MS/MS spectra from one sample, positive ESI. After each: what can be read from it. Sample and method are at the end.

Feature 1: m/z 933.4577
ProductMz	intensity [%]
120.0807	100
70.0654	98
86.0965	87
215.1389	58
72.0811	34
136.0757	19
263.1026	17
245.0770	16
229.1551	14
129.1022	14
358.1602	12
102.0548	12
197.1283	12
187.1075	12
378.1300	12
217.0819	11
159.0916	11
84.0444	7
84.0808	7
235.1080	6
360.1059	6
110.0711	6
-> Best ion formula, uncertain: C44H69N8O10S2+. Another ion of the same compound would help confirm this. RT 2.9 min.
Fragment ions: m/z 70.0654 C4H8N+; m/z 72.0811 C4H10N+; m/z 84.0444 C4H6NO+; m/z 84.0808 C5H10N+; m/z 86.0965 C5H12N+; m/z 102.0548 C4H8NO2+; m/z 110.0711 C5H8N3+; m/z 159.0916 C10H11N2+; m/z 187.1075 C8H15N2O3+; m/z 215.1389 C10H19N2O3+; m/z 229.1551 C11H21N2O3+

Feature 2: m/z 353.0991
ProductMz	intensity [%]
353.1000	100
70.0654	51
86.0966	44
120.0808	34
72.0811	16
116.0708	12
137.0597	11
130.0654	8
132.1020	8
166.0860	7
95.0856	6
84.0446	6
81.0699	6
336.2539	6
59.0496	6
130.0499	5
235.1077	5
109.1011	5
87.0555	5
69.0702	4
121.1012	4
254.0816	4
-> By mass alone: 132.1020 C6H14NO2+, 130.0654 C9H8N+, 130.0499 C5H8NO3+, 121.1012 C9H13+, 116.0708 C5H10NO2+, 109.1011 C8H13+, 95.0856 C7H11+, 87.0555 C3H7N2O+, 86.0966 C5H12N+, 84.0446 C4H6NO+, 81.0699 C6H9+, 72.0811 C4H10N+, 70.0654 C4H8N+, 69.0702 C5H9+, 59.0496 C3H7O+. Commonly read as 130.0654 (indole methylene), 86.0966 (leucine or isoleucine immonium), 70.0654 (proline immonium), though other structures fit. Candidate ion formulas, none certain: C15H17N2O8+ (score 0.10, explains 96%). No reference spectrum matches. RT 2.9 min.

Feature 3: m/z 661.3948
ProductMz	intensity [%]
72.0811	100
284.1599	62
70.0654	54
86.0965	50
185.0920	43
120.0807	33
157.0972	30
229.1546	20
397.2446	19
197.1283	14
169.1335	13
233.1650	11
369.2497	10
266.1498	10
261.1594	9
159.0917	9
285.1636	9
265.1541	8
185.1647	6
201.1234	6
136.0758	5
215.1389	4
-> By mass alone: 169.1335 C9H17N2O+, 159.0917 C10H11N2+, 157.0972 C7H13N2O2+, 86.0965 C5H12N+, 72.0811 C4H10N+, 70.0654 C4H8N+. Commonly read as 86.0965 (leucine or isoleucine immonium), 70.0654 (proline immonium), though other structures fit. No formula scored well. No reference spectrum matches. RT 3.0 min.

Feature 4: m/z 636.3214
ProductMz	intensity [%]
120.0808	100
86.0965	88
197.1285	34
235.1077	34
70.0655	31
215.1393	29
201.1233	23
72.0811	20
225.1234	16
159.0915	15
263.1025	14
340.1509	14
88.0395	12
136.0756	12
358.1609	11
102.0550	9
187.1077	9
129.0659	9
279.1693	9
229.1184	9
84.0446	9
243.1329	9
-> By mass alone: 159.0915 C10H11N2+, 129.0659 C5H9N2O2+, 102.0550 C4H8NO2+, 88.0395 C3H6NO2+, 86.0965 C5H12N+, 84.0446 C4H6NO+, 72.0811 C4H10N+, 70.0655 C4H8N+. Commonly read as 159.0915 (tryptophan immonium), 86.0965 (leucine or isoleucine immonium), 70.0655 (proline immonium), though other structures fit. No formula scored well. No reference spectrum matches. RT 3.0 min.

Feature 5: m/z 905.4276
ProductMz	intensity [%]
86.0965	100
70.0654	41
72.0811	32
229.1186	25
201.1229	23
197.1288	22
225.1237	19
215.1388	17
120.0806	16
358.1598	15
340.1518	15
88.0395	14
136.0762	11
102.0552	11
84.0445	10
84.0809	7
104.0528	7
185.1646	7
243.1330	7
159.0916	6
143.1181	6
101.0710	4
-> By mass alone: 159.0916 C10H11N2+, 143.1181 C7H15N2O+, 102.0552 C4H8NO2+, 88.0395 C3H6NO2+, 86.0965 C5H12N+, 84.0809 C5H10N+, 84.0445 C4H6NO+, 72.0811 C4H10N+, 70.0654 C4H8N+. Commonly read as 86.0965 (leucine or isoleucine immonium), 70.0654 (proline immonium), though other structures fit. No formula scored well. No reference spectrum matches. RT 2.9 min.

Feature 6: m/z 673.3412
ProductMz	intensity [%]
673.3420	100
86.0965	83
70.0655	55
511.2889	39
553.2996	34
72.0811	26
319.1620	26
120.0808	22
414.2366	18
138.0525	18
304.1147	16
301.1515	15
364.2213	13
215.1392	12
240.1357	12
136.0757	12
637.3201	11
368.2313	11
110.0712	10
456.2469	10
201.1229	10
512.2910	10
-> Best ion formula, uncertain: C32H50N4NaO10+. RT 2.9 min.
Fragment ions: m/z 70.0655 C4H8N+; m/z 72.0811 C4H10N+; m/z 86.0965 C5H12N+; m/z 110.0712 C5H8N3+; m/z 138.0525 C5H9NNaO2+; m/z 201.1229 C9H17N2O3+; m/z 215.1392 C10H19N2O3+; m/z 240.1357 C14H19NNaO+; m/z 511.2889 C26H40N4NaO5+; m/z 673.3420 precursor

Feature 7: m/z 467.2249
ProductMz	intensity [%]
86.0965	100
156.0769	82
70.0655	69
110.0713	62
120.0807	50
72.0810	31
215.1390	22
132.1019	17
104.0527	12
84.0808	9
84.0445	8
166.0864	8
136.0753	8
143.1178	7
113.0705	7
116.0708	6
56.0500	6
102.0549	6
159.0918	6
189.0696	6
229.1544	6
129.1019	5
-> By mass alone: 159.0918 C10H11N2+, 143.1178 C7H15N2O+, 132.1019 C6H14NO2+, 116.0708 C5H10NO2+, 113.0705 C5H9N2O+, 110.0713 C5H8N3+, 102.0549 C4H8NO2+, 86.0965 C5H12N+, 84.0808 C5H10N+, 84.0445 C4H6NO+, 72.0810 C4H10N+, 70.0655 C4H8N+, 56.0500 C3H6N+. Commonly read as 110.0713 (histidine immonium), 86.0965 (leucine or isoleucine immonium), 70.0655 (proline immonium), though other structures fit. Candidate ion formulas, none certain: C20H31N6O7+ (score 0.11, explains 96%). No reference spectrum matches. RT 2.9 min.

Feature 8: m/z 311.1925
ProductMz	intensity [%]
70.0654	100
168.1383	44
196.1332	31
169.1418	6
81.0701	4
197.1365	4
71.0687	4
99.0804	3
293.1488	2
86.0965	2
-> By mass alone: 168.1383 C10H18NO+, 70.0654 C4H8N+. Commonly read as 70.0654 (proline immonium), though other structures fit. No formula scored well. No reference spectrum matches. RT 3.0 min.

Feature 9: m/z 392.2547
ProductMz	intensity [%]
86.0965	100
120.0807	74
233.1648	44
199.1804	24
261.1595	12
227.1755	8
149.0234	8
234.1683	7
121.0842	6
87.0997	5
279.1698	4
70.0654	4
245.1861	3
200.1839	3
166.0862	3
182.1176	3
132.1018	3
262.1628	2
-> Tentatively Leu-Ile-Phe, CCC(C)C(NC(=O)C(N)CC(C)C)C(=O)NC(Cc1ccccc1)C(=O)O or a related isomer (C21H33N3O4, [M+H]+). Likely class: Polypeptides. RT 2.9 min.
Fragment ions: m/z 70.0654 C4H8N+; m/z 86.0965 C5H12N+; m/z 149.0234 C8H5O3+; m/z 199.1804 C11H23N2O+; m/z 227.1755 C12H23N2O2+; m/z 233.1648 C14H21N2O+; m/z 261.1595 C15H21N2O2+; m/z 279.1698 C15H23N2O3+
Structure candidates for C21H33N3O4 [M+H]+, most likely first: Leu-Leu-Phe, CC(C)CC(N)C(=O)NC(CC(C)C)C(=O)NC(Cc1ccccc1)C(=O)O 14%; Ile-Leu-Phe, CCC(C)C(N)C(=O)NC(CC(C)C)C(=O)NC(Cc1ccccc1)C(=O)O 5%; Ile-Ile-Phe, CCC(C)C(N)C(=O)NC(C(=O)NC(Cc1ccccc1)C(=O)O)C(C)CC 4%; Leu-Ile-Phe, CCC(C)C(NC(=O)C(N)CC(C)C)C(=O)NC(Cc1ccccc1)C(=O)O 3%; something else 74%

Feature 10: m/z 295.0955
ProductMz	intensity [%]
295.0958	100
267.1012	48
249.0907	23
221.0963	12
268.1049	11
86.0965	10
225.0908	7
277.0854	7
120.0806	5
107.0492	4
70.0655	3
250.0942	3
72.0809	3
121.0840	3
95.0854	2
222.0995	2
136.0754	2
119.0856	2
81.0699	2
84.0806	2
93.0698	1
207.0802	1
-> Neutral losses: H2O to 277.0854, CO to 267.1012, CH2O2 to 249.0907, C2H2O3 to 221.0963. By mass alone: 107.0492 C7H7O+, 86.0965 C5H12N+, 72.0809 C4H10N+, 70.0655 C4H8N+. Commonly read as 86.0965 (leucine or isoleucine immonium), though other structures fit. Candidate ion formulas, none certain: C10H19N2O6S+ (score 0.47, explains 83%); C13H16ClN4O2+ (score 0.44, explains 86%). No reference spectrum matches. RT 2.9 min.

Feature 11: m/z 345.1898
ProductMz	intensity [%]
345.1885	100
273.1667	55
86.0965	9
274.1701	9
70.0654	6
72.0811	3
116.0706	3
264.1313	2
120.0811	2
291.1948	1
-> By mass alone: 86.0965 C5H12N+, 70.0654 C4H8N+. Commonly read as 86.0965 (leucine or isoleucine immonium), though other structures fit. No formula scored well. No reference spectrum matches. RT 2.9 min.

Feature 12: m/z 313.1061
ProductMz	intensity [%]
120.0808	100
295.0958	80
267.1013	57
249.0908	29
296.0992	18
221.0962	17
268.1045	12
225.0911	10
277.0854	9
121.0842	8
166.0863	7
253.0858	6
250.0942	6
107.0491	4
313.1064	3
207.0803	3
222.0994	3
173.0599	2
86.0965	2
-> Neutral losses: H2O to 295.0958, CH2O2 to 267.1013, CH2O2 + H2O to 249.0908. No formula scored well. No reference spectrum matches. RT 2.9 min.

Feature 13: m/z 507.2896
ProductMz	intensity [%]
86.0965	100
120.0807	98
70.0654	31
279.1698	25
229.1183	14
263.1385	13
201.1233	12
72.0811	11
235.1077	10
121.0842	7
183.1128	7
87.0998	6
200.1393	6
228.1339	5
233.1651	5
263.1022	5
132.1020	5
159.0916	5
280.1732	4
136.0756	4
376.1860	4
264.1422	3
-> By mass alone: 86.0965 C5H12N+, 72.0811 C4H10N+, 70.0654 C4H8N+. Commonly read as 86.0965 (leucine or isoleucine immonium), 70.0654 (proline immonium), though other structures fit. No formula scored well. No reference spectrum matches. RT 2.9 min.

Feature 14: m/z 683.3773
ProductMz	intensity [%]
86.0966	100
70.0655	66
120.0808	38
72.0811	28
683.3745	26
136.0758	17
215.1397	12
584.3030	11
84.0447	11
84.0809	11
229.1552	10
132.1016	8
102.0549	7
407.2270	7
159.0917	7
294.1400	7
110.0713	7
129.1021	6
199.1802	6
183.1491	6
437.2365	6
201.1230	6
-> By mass alone: 159.0917 C10H11N2+, 110.0713 C5H8N3+, 102.0549 C4H8NO2+, 86.0966 C5H12N+, 84.0809 C5H10N+, 84.0447 C4H6NO+, 72.0811 C4H10N+, 70.0655 C4H8N+. Commonly read as 86.0966 (leucine or isoleucine immonium), 70.0655 (proline immonium), though other structures fit. No formula scored well. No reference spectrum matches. RT 3.0 min.

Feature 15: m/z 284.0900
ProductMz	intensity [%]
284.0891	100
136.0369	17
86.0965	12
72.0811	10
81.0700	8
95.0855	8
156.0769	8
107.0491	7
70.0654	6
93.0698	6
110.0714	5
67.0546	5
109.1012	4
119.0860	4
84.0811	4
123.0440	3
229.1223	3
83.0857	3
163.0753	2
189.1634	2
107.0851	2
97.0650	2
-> Best ion formula, uncertain: C14H15NNaO4+. RT 3.0 min.
Fragment ions: m/z 67.0546 C5H7+; m/z 70.0654 C4H8N+; m/z 72.0811 C4H10N+; m/z 81.0700 C6H9+; m/z 83.0857 C6H11+; m/z 84.0811 C5H10N+; m/z 93.0698 C7H9+; m/z 95.0855 C7H11+; m/z 97.0650 C6H9O+; m/z 107.0491 C7H7O+; m/z 107.0851 C8H11+; m/z 109.1012 C8H13+; m/z 119.0860 C9H11+; m/z 123.0440 C7H7O2+; m/z 136.0369 C5H7NNaO2+; m/z 163.0753 C10H11O2+; m/z 284.0891 precursor

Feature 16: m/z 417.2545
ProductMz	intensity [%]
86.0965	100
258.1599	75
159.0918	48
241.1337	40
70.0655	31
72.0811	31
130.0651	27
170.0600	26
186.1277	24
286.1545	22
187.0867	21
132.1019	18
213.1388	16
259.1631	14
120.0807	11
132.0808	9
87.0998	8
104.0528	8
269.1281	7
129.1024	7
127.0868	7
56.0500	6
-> By mass alone: 159.0918 C10H11N2+, 132.1019 C6H14NO2+, 132.0808 C9H10N+, 130.0651 C9H8N+, 127.0868 C6H11N2O+, 86.0965 C5H12N+, 72.0811 C4H10N+, 70.0655 C4H8N+, 56.0500 C3H6N+. Commonly read as 159.0918 (tryptophan immonium), 130.0651 (indole methylene), 86.0965 (leucine or isoleucine immonium), though other structures fit. No formula scored well. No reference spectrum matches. RT 2.9 min.

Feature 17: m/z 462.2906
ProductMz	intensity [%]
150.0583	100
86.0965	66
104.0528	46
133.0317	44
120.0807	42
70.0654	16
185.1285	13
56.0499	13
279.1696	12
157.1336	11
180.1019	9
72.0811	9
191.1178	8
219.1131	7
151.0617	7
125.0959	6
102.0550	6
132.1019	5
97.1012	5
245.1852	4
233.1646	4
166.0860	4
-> Best ion formula, uncertain: C23H44NO6S+. This scan alone may not settle the call. RT 3.0 min.
Fragment ions: m/z 56.0499 C3H6N+; m/z 70.0654 C4H8N+; m/z 72.0811 C4H10N+; m/z 86.0965 C5H12N+; m/z 97.1012 C7H13+; m/z 102.0550 C4H8NO2+; m/z 104.0528 C4H10NS+; m/z 125.0959 C8H13O+; m/z 132.1019 C6H14NO2+; m/z 133.0317 C5H9O2S+; m/z 150.0583 C5H12NO2S+; m/z 180.1019 C10H14NO2+

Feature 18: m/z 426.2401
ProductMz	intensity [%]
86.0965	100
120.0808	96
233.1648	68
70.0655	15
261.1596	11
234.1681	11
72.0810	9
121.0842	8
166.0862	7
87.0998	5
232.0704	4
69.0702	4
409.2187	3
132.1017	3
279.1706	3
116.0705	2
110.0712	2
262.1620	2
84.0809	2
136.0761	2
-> Tentatively Leu-Phe-Phe, CC(C)CC(N)C(=O)NC(Cc1ccccc1)C(=O)NC(Cc1ccccc1)C(=O)O or a related isomer (C24H31N3O4, [M+H]+). Likely class: Polypeptides. RT 3.0 min.
Fragment ions: m/z 70.0655 C4H8N+; m/z 72.0810 C4H10N+; m/z 86.0965 C5H12N+; m/z 166.0862 C9H12NO2+; m/z 232.0704 C11H10N3O3+; m/z 233.1648 C14H21N2O+; m/z 261.1596 C15H21N2O2+
Structure candidates for C24H31N3O4 [M+H]+, most likely first: Phe-Leu-Phe, CC(C)CC(NC(=O)C(N)Cc1ccccc1)C(=O)NC(Cc1ccccc1)C(=O)O 25%; Leu-Phe-Phe, CC(C)CC(N)C(=O)NC(Cc1ccccc1)C(=O)NC(Cc1ccccc1)C(=O)O 14%; Phe-Phe-Leu, CC(C)CC(NC(=O)C(Cc1ccccc1)NC(=O)C(N)Cc1ccccc1)C(=O)O 4%; Phe-Ile-Phe, CCC(C)C(NC(=O)C(N)Cc1ccccc1)C(=O)NC(Cc1ccccc1)C(=O)O 3%; something else 54%

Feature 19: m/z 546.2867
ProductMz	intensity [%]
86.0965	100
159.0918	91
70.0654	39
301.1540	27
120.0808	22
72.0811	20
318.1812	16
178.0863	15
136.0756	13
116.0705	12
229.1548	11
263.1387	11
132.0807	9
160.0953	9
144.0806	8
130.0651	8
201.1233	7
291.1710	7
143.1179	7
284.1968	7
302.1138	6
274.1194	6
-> By mass alone: 159.0918 C10H11N2+, 144.0806 C10H10N+, 143.1179 C7H15N2O+, 132.0807 C9H10N+, 130.0651 C9H8N+, 116.0705 C5H10NO2+, 86.0965 C5H12N+, 72.0811 C4H10N+, 70.0654 C4H8N+. Commonly read as 159.0918 (tryptophan immonium), 86.0965 (leucine or isoleucine immonium), 70.0654 (proline immonium), though other structures fit. No formula scored well. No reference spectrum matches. RT 3.0 min.

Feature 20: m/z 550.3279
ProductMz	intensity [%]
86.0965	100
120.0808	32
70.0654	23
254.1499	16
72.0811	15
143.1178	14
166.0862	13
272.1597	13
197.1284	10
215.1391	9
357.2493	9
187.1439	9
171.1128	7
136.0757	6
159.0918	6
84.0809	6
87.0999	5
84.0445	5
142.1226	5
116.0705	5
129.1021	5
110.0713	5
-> By mass alone: 171.1128 C8H15N2O2+, 159.0918 C10H11N2+, 143.1178 C7H15N2O+, 86.0965 C5H12N+, 84.0809 C5H10N+, 84.0445 C4H6NO+, 72.0811 C4H10N+, 70.0654 C4H8N+. Commonly read as 86.0965 (leucine or isoleucine immonium), 70.0654 (proline immonium), though other structures fit. No formula scored well. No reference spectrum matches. RT 2.9 min.

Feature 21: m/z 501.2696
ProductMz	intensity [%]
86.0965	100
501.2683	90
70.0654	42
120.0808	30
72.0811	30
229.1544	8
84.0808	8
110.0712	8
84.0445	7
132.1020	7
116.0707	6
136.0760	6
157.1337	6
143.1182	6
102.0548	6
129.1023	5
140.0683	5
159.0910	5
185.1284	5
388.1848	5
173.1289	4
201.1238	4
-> By mass alone: 157.1337 C8H17N2O+, 143.1182 C7H15N2O+, 132.1020 C6H14NO2+, 116.0707 C5H10NO2+, 110.0712 C5H8N3+, 102.0548 C4H8NO2+, 86.0965 C5H12N+, 84.0808 C5H10N+, 84.0445 C4H6NO+, 72.0811 C4H10N+, 70.0654 C4H8N+. Commonly read as 86.0965 (leucine or isoleucine immonium), 70.0654 (proline immonium), though other structures fit. Candidate ion formulas, none certain: C26H37N4O6+ (score 0.09, explains 97%). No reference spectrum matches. RT 2.9 min.

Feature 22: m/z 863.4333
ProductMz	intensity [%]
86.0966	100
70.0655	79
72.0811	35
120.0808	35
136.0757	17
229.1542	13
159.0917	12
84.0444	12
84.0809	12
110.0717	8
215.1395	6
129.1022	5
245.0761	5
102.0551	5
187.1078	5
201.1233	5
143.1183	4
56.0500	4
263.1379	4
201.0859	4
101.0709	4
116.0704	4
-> By mass alone: 159.0917 C10H11N2+, 102.0551 C4H8NO2+, 86.0966 C5H12N+, 84.0809 C5H10N+, 84.0444 C4H6NO+, 72.0811 C4H10N+, 70.0655 C4H8N+. Commonly read as 86.0966 (leucine or isoleucine immonium), 70.0655 (proline immonium), though other structures fit. No formula scored well. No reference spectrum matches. RT 3.0 min.

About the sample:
Organism or sample type: Mus musculus
Instrument: Q Exactive
Method: C18 UHPLC, Q Exactive, positive mode
Strain: C57BL/6N
Material: feces
Data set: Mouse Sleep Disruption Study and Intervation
Tags: Sleep Disruption
MassIVE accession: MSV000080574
